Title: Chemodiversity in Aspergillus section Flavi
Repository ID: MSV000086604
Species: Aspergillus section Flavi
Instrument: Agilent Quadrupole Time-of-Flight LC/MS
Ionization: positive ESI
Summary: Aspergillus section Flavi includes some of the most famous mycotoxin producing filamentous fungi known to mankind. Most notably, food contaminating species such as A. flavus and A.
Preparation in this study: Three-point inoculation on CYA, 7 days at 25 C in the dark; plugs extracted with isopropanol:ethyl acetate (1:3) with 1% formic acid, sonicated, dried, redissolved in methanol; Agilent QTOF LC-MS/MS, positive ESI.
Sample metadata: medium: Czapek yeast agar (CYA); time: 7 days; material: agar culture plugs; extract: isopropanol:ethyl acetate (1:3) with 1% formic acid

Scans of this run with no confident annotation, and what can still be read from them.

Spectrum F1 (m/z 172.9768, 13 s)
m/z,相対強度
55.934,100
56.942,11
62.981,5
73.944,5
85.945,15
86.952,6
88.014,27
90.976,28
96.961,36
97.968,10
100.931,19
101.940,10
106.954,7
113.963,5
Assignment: Likely inorganic or metal-containing ion.

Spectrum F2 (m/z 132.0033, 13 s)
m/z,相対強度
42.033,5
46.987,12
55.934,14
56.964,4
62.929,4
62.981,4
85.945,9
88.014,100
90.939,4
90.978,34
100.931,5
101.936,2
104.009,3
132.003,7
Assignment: Likely inorganic or metal-containing ion. This scan alone may not settle the call.

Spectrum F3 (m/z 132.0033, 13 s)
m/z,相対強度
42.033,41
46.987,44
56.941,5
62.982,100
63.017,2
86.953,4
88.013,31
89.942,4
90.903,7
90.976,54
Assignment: Likely inorganic or metal-containing ion.

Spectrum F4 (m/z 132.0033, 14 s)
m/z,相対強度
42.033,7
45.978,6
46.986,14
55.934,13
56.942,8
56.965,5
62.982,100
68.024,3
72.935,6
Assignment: Likely inorganic or metal-containing ion.

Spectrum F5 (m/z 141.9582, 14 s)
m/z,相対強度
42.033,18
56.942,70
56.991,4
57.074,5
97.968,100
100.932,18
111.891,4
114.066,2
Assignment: Likely inorganic or metal-containing ion.

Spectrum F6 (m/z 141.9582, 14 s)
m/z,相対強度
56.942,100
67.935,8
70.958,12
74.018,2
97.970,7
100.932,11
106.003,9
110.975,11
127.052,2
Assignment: Likely inorganic or metal-containing ion.

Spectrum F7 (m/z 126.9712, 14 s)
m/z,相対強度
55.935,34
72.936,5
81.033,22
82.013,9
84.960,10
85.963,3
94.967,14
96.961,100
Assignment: Likely inorganic or metal-containing ion.

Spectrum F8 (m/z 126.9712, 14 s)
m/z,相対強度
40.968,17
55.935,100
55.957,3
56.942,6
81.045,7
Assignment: Ion formula probably C3H5Cl2O+. This scan alone may not settle the call. Much of the strong signal is not assigned to this ion.
